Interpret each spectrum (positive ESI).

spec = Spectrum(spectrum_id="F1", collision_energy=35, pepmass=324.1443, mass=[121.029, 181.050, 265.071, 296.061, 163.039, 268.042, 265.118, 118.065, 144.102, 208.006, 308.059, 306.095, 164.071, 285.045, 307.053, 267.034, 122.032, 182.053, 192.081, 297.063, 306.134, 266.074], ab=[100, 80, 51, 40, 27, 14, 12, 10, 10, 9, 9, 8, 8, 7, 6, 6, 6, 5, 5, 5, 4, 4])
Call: Ion formula probably C16H22NO6+.
Assigned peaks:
265.071 C13H13O6+ loss of C3H9N
192.081 C14H10N+ loss of C2H12O6
181.050 C9H9O4+ loss of C7H13NO2
164.071 C9H10NO2+ loss of C7H12O4
163.039 C9H7O3+ loss of C7H15NO3
144.102 C7H14NO2+ loss of C9H8O4
121.029 C7H5O2+
118.065 C8H8N+

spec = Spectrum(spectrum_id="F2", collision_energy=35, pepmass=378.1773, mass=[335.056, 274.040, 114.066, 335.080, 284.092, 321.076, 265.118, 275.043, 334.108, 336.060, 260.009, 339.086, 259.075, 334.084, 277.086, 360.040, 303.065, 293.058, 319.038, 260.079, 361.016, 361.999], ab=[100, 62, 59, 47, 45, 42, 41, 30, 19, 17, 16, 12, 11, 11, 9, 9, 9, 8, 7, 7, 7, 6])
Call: Likely metal adduct ion.

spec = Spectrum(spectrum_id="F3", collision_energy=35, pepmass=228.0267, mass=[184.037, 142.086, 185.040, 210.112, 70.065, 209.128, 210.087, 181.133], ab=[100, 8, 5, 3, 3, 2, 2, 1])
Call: Tentatively xanthurenic acid, O=C(O)c1cc(O)c2cccc(O)c2n1 (C10H7NO4, [M+Na]+).
Assigned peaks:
184.037 C9H7NNaO2+ loss of CO2

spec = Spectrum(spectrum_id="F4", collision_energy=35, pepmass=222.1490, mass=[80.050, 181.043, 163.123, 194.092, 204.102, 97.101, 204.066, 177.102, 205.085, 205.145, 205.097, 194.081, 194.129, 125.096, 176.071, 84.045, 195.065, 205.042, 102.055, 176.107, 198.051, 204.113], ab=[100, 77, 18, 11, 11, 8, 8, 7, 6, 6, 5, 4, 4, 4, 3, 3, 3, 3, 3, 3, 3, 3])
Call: Ion formula probably C13H20NO2+. Some main peaks are unassigned, so the spectrum may be mixed.

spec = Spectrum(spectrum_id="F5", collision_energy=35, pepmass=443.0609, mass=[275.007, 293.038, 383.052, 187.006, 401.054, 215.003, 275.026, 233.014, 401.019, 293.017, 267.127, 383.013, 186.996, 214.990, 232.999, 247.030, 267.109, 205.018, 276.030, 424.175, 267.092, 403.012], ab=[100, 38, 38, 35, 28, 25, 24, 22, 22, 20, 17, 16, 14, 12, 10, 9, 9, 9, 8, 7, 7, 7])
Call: Ion formula probably C21H15O11+. This scan alone may not settle the call. Some main peaks are unassigned, so the spectrum may be mixed.

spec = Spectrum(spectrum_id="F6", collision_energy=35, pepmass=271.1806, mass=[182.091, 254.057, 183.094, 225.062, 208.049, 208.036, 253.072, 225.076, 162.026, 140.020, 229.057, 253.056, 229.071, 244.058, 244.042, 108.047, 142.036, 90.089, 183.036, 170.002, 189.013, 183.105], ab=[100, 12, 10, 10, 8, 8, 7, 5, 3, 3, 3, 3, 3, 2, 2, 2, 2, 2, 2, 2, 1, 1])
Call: Ion formula probably C17H23N2O+. Some main peaks are unassigned, so the spectrum may be mixed.

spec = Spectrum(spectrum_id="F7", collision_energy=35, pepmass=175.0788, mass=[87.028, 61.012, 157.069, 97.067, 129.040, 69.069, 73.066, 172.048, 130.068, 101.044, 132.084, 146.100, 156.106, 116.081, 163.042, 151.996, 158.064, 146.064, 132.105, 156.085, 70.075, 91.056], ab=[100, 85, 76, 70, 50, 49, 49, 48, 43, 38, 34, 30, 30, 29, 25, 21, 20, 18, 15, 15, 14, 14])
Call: Ion formula probably C8H15O2S+. The call may need more than this one scan. Some main peaks are unassigned, so the spectrum may be mixed.

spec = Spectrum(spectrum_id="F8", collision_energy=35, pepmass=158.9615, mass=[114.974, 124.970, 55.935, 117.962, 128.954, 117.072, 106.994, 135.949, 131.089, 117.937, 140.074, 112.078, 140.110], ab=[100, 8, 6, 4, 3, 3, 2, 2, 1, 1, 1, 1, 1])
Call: Likely inorganic or metal-containing ion.

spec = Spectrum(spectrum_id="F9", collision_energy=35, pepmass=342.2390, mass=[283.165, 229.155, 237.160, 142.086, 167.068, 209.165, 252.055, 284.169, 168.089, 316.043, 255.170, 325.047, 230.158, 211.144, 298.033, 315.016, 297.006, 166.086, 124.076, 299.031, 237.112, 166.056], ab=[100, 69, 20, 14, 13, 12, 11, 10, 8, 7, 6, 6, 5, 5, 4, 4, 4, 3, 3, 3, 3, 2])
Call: C17H32N3O4+; most likely C17H31N3O4 as [M+H]+. No structure assigned.
Assigned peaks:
283.165 C14H23N2O4+ loss of C3H9N
255.170 C13H23N2O3+ loss of C4H9NO
237.160 C13H21N2O2+ loss of C4H11NO2
229.155 C11H21N2O3+ loss of C6H11NO
211.144 C11H19N2O2+ loss of C6H13NO2
209.165 C12H21N2O+ loss of C5H11NO3
142.086 C7H12NO2+

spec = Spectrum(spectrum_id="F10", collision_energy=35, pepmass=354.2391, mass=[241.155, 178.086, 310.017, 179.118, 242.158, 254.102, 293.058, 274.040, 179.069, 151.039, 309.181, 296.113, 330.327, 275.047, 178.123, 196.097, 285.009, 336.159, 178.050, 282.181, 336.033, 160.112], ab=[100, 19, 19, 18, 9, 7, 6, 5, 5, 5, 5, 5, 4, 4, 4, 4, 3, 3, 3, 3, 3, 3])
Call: Ion formula probably C23H32NO2+. May be an in-source fragment. Some main peaks are unassigned, so the spectrum may be mixed.

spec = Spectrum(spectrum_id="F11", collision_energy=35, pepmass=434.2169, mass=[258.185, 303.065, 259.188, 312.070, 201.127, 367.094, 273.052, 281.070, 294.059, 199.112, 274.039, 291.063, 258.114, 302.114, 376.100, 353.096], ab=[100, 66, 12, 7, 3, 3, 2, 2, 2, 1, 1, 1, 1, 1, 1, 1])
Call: [M+H]+ of C23H31NO7; a weak lead is dextrorphan O-glucuronide, CN1CCC23CCCCC2C1Cc1ccc(OC2OC(C(=O)O)C(O)C(O)C2O)cc13 or something close to it. Likely class: Morphinans.
Structure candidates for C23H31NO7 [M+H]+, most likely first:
dextrorphan O-glucuronide, CN1CCC23CCCCC2C1Cc1ccc(OC2OC(C(=O)O)C(O)C(O)C2O)cc13 (63%)
C[N+]1(C2OC(C(=O)[O-])C(O)C(O)C2O)CCC23CCCCC2C1Cc1ccc(O)cc13 (in silico) (3%)
not listed (34%)
Assigned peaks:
258.185 C17H24NO+ loss of C6H8O6

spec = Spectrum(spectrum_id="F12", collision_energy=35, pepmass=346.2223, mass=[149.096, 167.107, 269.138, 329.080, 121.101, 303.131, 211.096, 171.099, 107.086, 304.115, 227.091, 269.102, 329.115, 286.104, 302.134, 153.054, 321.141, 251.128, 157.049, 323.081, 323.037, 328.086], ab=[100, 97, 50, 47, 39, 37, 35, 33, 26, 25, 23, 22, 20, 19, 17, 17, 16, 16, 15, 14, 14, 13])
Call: Ion formula probably C17H32NO6+.
Assigned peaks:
269.138 C14H21O5+ loss of C3H11NO
251.128 C14H19O4+ loss of C3H13NO2
167.107 C10H15O2+ loss of C7H17NO4
157.049 C7H9O4+ loss of C10H23NO2
153.054 C8H9O3+ loss of C9H23NO3
149.096 C10H13O+ loss of C7H19NO5
121.101 C9H13+
107.086 C8H11+

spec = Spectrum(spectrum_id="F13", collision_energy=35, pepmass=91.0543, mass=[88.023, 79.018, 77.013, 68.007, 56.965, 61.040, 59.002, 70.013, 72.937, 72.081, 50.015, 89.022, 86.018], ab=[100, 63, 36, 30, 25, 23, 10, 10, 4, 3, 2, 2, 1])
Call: Ion formula probably C7H7+. The call may need more than this one scan. Some main peaks are unassigned, so the spectrum may be mixed.

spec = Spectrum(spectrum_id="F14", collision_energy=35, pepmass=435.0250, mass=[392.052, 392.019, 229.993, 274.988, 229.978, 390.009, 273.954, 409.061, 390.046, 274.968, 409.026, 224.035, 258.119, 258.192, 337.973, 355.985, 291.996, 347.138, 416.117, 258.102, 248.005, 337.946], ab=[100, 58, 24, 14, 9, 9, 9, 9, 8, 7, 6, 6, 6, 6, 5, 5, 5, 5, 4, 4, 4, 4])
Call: Ion formula probably C14H13ClN6NaO5S+.

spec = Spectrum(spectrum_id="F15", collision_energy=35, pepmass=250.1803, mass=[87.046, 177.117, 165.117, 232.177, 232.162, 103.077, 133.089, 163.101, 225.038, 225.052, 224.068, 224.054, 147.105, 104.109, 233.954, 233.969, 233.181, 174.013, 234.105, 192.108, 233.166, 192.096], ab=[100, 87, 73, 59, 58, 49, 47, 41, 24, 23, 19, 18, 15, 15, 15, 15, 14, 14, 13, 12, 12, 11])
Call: Ion formula probably C15H24NO2+. This scan alone may not settle the call. Some main peaks are unassigned, so the spectrum may be mixed.

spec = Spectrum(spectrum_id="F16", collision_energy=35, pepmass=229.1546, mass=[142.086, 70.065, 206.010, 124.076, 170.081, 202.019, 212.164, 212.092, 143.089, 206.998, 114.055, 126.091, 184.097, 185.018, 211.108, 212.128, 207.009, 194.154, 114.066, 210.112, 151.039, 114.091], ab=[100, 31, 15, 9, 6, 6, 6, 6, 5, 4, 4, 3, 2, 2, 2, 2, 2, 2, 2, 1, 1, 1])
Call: Tentatively Tmap, CC(C(=O)N1CCCC1C(=O)[O-])[N+](C)(C)C (C11H21N2O3, [M]+).
Structure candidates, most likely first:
Tmap, CC(C(=O)N1CCCC1C(=O)[O-])[N+](C)(C)C as [M]+ (62%)
C[N+](C)(C)CCC(=O)N1CCCC1C(=O)O as [M]+ (in silico) (3%)
not listed (35%)
Assigned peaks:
170.081 C8H12NO3+ loss of C3H9N
142.086 C7H12NO2+ loss of C4H9NO
124.076 C7H10NO+ loss of C4H11NO2
70.065 C4H8N+ loss of C7H13NO3

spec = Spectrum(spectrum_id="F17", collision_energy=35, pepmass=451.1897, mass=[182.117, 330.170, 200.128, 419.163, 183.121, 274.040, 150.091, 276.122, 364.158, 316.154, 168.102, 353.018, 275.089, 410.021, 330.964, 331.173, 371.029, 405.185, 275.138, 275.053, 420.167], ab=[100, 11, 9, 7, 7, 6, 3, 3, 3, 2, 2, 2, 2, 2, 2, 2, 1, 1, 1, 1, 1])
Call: Ion formula probably C22H31N2O6S+.
Structure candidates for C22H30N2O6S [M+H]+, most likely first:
COC(=O)C1C(OC(=O)CC(SCC(N)C(=O)O)c2ccccc2)CC2CCC1N2C (in silico) (11%)
not listed (89%)
Assigned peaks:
419.163 C21H27N2O5S+ loss of CH4O
330.170 C19H24NO4+ loss of C3H7NO2S
274.040 C10H12NO6S+ loss of C12H19N
200.128 C10H18NO3+
182.117 C10H16NO2+

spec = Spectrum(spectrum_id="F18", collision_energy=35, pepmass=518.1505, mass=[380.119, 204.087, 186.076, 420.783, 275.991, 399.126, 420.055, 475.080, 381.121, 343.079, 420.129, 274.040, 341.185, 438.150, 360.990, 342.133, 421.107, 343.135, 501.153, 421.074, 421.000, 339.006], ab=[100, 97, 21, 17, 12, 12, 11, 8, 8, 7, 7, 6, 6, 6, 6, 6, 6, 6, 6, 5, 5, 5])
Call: Ion formula probably C21H28NO14+. Likely class: Organooxygen compounds.
Assigned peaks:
421.074 C19H17O11+ loss of C2H11NO3
420.129 C20H22NO9+ loss of CH6O5
420.055 C18H14NO11+ loss of C3H14O3
399.126 C18H23O10+ loss of C3H5NO4
380.119 C14H22NO11+ loss of C7H6O3
343.079 C18H15O7+ loss of C3H13NO7
342.133 C19H20NO5+ loss of C2H8O9
274.040 C6H12NO11+
204.087 C8H14NO5+
186.076 C8H12NO4+

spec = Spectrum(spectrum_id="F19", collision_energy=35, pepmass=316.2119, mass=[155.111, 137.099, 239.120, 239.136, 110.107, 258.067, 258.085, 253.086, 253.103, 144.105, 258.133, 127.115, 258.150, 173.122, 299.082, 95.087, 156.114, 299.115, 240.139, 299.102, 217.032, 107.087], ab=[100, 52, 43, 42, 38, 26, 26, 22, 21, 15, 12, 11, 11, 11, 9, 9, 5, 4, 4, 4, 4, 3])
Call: Ion formula probably C16H30NO5+. This scan alone may not settle the call. Some main peaks are unassigned, so the spectrum may be mixed.

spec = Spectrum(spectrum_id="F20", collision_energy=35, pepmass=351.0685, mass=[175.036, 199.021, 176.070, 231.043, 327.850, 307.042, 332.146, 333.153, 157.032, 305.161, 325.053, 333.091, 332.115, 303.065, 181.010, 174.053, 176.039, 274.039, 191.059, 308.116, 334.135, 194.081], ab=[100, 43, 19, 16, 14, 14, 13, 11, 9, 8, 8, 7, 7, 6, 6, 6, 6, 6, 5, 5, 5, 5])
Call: Ion formula probably C14H16NaO9+.
Assigned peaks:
199.021 C6H8NaO6+ loss of C8H8O3
181.010 C6H6NaO5+ loss of C8H10O4
175.036 C8H8NaO3+ loss of C6H8O6

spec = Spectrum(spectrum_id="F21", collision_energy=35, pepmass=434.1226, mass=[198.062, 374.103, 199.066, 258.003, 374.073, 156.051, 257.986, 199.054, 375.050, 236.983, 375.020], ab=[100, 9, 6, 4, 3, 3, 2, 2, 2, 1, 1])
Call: Ion formula probably C16H24N3O9S+.
Assigned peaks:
374.103 C14H20N3O7S+ loss of C2H4O2
258.003 C4H8N3O8S+ loss of C12H16O
198.062 C5H12NO7+

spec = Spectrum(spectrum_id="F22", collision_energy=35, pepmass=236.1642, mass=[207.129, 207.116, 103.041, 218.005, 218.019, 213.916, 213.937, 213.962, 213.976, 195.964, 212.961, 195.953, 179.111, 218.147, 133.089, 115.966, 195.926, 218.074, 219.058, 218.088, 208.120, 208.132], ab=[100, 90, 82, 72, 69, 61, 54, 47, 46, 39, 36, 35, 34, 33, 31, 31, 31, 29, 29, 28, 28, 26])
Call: Composition C14H22NO2+; not identified further. This scan alone may not settle the call. Some main peaks are unassigned, so the spectrum may be mixed.
